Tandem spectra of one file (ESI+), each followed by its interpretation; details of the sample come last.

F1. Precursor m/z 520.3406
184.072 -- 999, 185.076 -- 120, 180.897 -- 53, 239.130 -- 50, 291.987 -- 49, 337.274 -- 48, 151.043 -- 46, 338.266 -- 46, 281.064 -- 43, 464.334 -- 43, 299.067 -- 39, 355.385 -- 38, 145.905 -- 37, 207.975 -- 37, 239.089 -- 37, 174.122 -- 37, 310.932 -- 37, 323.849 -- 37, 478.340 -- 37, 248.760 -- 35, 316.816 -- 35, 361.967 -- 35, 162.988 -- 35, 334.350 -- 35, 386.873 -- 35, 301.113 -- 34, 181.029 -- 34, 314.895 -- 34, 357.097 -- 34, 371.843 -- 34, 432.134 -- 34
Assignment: Likely the lipid LPC 18:2 (C26H50NO7P, [M+H]+). Retention time: 459 s.
Fragment ions: 184.072 C5H15NO4P+; 337.274 C21H37O3+ (C5H14NO4P lost)

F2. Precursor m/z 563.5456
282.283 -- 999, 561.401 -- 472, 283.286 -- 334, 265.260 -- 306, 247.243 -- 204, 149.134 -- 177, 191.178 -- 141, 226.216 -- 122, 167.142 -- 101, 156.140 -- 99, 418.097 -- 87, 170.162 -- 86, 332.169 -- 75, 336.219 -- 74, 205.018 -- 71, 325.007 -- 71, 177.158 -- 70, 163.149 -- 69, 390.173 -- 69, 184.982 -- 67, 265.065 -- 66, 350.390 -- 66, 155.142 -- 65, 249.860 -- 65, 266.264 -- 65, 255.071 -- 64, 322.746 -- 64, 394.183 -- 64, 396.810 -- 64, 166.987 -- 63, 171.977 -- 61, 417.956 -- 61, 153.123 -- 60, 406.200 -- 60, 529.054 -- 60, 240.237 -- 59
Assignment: Small ions: 163.149 C12H19+. Retention time: 602 s.

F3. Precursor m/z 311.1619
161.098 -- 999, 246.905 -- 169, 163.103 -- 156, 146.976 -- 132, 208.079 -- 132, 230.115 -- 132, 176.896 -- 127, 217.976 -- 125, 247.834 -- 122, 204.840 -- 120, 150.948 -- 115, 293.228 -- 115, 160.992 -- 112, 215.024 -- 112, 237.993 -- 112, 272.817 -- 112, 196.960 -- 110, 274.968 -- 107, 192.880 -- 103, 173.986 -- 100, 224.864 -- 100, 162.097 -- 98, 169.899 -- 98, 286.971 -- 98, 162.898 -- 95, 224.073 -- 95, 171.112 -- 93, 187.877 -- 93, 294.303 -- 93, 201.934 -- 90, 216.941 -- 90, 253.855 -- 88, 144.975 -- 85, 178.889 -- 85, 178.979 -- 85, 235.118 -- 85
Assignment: Best ion formula, uncertain: C20H23O3+. This scan alone may not settle the call. Some main peaks are unassigned, so the spectrum may be mixed. Retention time: 492 s.

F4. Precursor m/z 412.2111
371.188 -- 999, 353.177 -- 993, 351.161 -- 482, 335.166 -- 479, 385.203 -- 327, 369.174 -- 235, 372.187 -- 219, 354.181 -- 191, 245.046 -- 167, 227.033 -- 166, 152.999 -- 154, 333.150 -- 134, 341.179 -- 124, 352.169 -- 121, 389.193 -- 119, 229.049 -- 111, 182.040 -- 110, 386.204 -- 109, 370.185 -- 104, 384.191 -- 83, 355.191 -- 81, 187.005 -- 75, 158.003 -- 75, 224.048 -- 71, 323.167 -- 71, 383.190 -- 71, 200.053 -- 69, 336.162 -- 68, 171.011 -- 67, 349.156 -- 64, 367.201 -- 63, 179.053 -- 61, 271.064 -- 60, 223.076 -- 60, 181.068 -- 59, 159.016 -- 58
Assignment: Ranked ion formulas (unconfirmed): C24H30NO5+ (score 0.52, explains 72%). Under C24H30NO5+: fragment formulas: 385.203 C23H29O5+, 371.188 C22H27O5+, 355.191 C22H27O4+, 353.177 C22H25O4+, 351.161 C22H23O4+, 335.166 C22H23O3+, 333.150 C22H21O3+, 245.046 C13H9O5+, 229.049 C13H9O4+, 227.033 C13H7O4+, 223.076 C15H11O2+. Retention time: 456 s.

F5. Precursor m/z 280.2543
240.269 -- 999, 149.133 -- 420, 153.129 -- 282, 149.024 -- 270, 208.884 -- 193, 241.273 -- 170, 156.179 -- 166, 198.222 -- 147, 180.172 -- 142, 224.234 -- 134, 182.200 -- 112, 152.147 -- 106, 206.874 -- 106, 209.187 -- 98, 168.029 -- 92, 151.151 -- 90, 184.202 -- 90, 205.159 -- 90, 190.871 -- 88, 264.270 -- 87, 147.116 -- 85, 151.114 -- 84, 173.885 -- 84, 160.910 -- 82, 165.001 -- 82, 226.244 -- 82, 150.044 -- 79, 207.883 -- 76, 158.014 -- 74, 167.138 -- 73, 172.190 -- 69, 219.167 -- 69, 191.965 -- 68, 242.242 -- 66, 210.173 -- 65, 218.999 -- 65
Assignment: Unknown. Retention time: 612 s.

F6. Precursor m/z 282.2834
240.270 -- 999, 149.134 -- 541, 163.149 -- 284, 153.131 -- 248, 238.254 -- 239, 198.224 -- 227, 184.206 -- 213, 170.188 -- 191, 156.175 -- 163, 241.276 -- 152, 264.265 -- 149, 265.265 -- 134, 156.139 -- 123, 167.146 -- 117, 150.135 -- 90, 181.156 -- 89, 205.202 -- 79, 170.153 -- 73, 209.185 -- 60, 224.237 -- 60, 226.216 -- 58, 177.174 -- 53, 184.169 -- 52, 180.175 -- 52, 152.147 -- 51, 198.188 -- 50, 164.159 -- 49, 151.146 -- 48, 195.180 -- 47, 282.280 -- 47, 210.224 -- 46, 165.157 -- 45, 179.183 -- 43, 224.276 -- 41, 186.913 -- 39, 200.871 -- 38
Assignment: No confident match or formula. Retention time: 604 s.

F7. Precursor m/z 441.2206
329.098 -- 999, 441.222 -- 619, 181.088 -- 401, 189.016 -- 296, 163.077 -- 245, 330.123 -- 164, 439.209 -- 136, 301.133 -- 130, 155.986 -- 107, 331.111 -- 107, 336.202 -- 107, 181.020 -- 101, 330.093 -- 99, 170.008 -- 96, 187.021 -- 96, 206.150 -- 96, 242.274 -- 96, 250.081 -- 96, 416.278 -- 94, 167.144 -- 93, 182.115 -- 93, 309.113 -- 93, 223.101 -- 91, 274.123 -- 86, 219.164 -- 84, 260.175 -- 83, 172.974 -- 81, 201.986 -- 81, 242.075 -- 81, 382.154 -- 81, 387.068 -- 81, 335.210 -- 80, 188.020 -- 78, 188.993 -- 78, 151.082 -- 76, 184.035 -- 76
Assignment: Small ions: 170.008 C6H4NO5+, 167.144 C11H19O+. Retention time: 617 s.

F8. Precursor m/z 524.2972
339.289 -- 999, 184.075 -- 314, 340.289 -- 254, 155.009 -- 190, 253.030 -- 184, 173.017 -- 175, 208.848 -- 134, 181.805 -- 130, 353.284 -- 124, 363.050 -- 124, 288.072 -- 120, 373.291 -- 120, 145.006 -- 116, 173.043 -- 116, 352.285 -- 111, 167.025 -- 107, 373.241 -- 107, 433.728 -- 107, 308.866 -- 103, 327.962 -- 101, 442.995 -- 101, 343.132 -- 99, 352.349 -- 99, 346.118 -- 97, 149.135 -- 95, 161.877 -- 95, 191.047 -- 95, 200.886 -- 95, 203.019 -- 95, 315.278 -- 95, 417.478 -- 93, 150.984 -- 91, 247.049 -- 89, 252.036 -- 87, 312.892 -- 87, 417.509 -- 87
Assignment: Tentatively the lipid LPS 18:1 (C24H46NO9P, [M+H]+). Retention time: 494 s.

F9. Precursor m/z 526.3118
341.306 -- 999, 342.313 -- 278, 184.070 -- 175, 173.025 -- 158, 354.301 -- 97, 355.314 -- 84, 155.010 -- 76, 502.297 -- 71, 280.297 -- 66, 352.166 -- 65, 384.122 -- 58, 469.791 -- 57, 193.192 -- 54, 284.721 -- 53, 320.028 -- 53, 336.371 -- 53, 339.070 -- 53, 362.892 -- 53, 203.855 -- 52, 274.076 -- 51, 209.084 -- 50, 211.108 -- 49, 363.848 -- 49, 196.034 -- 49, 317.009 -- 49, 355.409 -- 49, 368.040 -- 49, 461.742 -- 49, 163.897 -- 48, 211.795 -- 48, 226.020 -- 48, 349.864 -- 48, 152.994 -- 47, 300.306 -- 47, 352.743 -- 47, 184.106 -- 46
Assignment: Best ion formula, uncertain: C24H49NO9P+. Retention time: 536 s.
Fragment ions: 152.994 C3H6O5P+; 155.010 C3H8O5P+; 211.108 C8H20O4P+; 341.306 C21H41O3+ (C3H8NO6P lost); 354.301 C21H40NO3+ (C3H9O6P lost)

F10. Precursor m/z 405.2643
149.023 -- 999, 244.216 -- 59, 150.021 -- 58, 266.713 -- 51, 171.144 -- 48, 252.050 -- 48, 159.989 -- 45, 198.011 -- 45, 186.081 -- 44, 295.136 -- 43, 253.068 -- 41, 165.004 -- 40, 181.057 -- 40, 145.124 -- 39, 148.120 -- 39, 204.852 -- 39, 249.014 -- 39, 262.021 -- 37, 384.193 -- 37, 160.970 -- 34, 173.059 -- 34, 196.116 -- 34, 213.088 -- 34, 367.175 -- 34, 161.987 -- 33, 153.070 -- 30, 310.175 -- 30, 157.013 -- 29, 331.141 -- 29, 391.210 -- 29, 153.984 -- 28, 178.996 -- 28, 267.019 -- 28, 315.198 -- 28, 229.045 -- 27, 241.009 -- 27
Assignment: Best ion formula, uncertain: C24H37O5+. Retention time: 624 s.
Fragment ions: 149.023 C8H5O3+

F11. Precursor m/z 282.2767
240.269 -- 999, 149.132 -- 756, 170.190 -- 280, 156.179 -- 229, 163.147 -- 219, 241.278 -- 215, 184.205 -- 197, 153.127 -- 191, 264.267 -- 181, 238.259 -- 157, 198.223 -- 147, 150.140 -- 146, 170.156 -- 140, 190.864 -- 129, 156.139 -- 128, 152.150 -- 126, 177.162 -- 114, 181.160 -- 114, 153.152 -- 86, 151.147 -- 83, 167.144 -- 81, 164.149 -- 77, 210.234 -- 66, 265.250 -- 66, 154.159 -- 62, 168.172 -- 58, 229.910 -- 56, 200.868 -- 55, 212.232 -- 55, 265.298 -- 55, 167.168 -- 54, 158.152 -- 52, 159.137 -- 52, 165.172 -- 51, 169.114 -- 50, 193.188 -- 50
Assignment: Neutral losses: H2O to 264.267. Retention time: 603 s.

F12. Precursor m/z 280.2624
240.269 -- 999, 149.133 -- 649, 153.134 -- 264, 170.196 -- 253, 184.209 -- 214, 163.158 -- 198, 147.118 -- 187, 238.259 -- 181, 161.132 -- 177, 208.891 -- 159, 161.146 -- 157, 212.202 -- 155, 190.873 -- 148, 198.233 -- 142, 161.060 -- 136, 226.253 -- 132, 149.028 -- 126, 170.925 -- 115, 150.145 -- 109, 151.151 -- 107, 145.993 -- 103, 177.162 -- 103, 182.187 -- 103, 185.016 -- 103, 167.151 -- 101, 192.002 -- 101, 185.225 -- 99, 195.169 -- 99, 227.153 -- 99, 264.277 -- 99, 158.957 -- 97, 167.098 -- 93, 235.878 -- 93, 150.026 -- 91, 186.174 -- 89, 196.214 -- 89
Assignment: Small ions: 149.133 C11H17+. Ranked ion formulas (unconfirmed): C18H34NO+ (score 0.29, explains 32%). Retention time: 609 s.

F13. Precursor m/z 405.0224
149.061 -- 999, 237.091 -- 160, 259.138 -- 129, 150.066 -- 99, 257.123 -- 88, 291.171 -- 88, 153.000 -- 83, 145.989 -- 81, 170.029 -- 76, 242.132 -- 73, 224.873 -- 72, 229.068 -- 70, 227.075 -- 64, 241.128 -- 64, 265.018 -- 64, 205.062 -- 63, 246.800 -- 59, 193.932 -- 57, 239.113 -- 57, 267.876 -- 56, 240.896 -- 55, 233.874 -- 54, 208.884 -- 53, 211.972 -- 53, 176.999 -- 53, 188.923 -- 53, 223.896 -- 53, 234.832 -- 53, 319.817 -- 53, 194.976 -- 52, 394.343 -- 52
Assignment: Best ion formula, uncertain: C19H15Cl2N2O2S+. Retention time: 436 s.

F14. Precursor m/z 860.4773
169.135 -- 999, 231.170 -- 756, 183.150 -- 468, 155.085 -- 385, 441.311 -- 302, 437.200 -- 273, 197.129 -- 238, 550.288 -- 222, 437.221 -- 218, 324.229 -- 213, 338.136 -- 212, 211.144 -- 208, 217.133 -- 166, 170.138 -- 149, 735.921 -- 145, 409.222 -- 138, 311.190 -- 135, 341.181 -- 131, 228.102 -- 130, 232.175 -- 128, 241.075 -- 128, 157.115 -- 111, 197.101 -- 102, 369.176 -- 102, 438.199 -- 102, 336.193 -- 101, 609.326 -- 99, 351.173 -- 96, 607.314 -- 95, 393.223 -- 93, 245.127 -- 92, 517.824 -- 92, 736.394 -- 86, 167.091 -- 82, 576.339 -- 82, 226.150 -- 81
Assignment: Small ions: 155.085 C12H11+. Retention time: 322 s.

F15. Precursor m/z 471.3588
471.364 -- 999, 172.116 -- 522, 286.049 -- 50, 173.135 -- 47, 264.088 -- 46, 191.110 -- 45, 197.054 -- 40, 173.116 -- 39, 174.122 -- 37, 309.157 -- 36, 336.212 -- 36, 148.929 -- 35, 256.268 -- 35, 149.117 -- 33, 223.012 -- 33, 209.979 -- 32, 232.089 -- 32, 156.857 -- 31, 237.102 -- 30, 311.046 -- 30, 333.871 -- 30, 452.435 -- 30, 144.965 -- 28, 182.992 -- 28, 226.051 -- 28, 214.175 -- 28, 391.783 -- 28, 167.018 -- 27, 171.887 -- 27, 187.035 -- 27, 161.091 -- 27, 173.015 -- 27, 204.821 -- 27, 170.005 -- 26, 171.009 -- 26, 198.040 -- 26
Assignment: Small ions: 174.122 C7H16N3O2+, 149.117 C7H17O3+. Retention time: 640 s.

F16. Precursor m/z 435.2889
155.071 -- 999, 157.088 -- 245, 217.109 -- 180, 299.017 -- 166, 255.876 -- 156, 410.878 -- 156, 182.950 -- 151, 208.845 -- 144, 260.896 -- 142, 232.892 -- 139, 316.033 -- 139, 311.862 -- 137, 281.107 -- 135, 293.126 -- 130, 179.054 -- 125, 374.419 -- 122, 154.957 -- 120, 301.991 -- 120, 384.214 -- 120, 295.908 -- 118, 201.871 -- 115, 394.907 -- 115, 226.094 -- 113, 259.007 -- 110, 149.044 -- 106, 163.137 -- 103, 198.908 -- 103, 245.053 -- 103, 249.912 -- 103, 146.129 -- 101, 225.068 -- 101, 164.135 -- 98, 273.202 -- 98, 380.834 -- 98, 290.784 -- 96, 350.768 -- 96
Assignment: Small ions: 155.071 C8H11O3+, 146.129 C6H16N3O+. Retention time: 495 s.

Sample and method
Species: Pseudomonas psychrophila
Strain: JB418
Medium: 10% cheese curd agar
Method: Bruker compact qTOF, 90% methanol
Extract: acetonitrile
Study: 20200311 Pseudomonas psychrophila sp JB418 MS2
Keywords: Pseudomonas psychrophila
